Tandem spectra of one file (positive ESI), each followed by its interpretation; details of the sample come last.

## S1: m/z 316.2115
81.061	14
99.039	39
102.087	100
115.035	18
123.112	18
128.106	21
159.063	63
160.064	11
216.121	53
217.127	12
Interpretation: Ion C16H30NO5+, likely [M+H]+ of C16H29NO5; structure open. Much of the strong signal is not assigned to this ion. Elutes at 0.3 min.

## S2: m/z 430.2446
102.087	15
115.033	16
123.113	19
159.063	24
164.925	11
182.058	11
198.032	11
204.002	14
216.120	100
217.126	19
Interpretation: Ion formula C21H36NO8+; adduct and structure open. This scan alone may not settle the call. Much of the strong signal is not assigned to this ion. Elutes at 0.3 min.

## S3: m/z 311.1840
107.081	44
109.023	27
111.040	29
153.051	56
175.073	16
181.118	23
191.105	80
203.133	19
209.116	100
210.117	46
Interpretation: Tentative composition C17H27O5+. This scan alone may not settle the call. Much of the strong signal is not assigned to this ion. Elutes at 5.8 min.

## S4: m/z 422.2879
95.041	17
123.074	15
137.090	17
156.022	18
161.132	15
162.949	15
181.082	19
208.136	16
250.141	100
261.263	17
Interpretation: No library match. No confident formula. Elutes at 7.9 min.

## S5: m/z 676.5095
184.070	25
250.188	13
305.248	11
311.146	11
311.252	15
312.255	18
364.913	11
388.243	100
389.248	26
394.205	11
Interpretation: Tentative composition C40H70NO7+. This scan alone may not settle the call. Elutes at 8.1 min.

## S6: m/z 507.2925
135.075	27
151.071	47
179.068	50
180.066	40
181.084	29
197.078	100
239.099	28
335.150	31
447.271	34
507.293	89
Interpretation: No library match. No confident formula. Neutral losses: C2H4O2 to 447.271. Elutes at 8.6 min.

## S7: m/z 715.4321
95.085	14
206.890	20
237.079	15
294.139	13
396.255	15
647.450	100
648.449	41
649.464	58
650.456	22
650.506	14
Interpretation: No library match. Ranked ion formulas (unconfirmed): C39H65NaO8P+, score 0.11. By mass alone: 95.085 C7H11+. Elutes at 11.1 min.

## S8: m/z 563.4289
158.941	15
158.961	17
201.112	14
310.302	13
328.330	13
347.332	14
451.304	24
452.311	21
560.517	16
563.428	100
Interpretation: Tentative composition C32H60NaO6+. Elutes at 11.4 min.

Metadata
Mass spectrometer: maXis
Run type: blank
Dataset: 3D WinCF Tubes
